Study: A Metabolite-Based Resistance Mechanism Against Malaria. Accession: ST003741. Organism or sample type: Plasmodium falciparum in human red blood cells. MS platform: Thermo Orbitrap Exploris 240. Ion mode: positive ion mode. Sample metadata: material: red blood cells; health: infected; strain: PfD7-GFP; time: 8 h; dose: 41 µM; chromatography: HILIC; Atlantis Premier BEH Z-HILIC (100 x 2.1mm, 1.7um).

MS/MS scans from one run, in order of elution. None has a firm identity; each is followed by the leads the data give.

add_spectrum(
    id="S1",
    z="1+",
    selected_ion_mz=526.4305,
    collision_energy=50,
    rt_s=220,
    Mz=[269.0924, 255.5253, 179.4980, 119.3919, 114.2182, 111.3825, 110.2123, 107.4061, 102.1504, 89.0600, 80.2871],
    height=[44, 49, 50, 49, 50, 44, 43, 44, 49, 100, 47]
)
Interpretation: Best ion formula, uncertain: C27H60NO8+. This scan alone may not settle the call. Some main peaks are unassigned, so the spectrum may be mixed.

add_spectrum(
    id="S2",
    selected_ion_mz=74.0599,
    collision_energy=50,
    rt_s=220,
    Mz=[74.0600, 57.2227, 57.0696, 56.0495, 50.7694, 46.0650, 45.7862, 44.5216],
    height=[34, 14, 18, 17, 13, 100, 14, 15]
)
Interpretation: Precursor loses CO to 46.0650. C3H8NO+; most likely C3H7NO as [M+H]+. No structure assigned. (p = 0.98) The spectrum may be mixed.
Chance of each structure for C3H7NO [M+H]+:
Dimethylformamide, CN(C)C=O 0.49
N-Methylacetamide, CNC(C)=O 0.11
something else 0.40

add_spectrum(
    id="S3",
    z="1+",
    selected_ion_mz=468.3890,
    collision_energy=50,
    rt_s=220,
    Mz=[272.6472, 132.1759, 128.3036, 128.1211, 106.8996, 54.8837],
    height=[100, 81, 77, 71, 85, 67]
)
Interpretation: Best ion formula, uncertain: C24H54NO7+. This scan alone may not settle the call. Some main peaks are unassigned, so the spectrum may be mixed.

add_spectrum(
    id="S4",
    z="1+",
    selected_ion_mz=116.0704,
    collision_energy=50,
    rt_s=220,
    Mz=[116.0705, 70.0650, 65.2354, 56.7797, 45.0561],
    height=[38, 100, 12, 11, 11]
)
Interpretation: Precursor loses CH2O2 to 70.0650. C5H10NO2+; most likely C5H9NO2 as [M+H]+. No structure assigned. This scan alone may not settle the call. (p = 0.80).
Chance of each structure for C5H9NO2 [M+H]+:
Proline, O=C(O)C1CCCN1 0.33
something else 0.67

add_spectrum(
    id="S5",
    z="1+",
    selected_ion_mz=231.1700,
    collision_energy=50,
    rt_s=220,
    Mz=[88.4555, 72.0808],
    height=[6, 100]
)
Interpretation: C11H23N2O3+; most likely C11H22N2O3 as [M+H]+. No structure assigned. This scan alone may not settle the call. (p = 0.93).
Chance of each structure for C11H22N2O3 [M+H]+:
Valylleucine, CC(C)CC(NC(=O)C(N)C(C)C)C(=O)O 0.07
ValylIsoleucine, CCC(C)C(NC(=O)C(N)C(C)C)C(=O)O 0.04
something else 0.89

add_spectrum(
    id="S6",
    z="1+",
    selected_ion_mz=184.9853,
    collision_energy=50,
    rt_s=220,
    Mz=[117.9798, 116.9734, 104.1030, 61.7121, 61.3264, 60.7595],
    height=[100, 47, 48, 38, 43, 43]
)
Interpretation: Likely inorganic or metal-containing ion. This scan alone may not settle the call. (p = 0.78)

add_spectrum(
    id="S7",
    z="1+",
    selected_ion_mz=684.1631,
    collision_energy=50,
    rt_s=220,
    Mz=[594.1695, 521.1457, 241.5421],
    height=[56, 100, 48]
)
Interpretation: Likely siloxane background ion. This scan alone may not settle the call. (p = 0.93)

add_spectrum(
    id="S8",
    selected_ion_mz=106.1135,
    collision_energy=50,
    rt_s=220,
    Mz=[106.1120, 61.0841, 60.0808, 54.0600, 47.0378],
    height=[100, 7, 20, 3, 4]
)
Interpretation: Best ion formula, uncertain: C5H14NO+. What was isolated is the M+2 isotope of that ion. (p = 0.67)
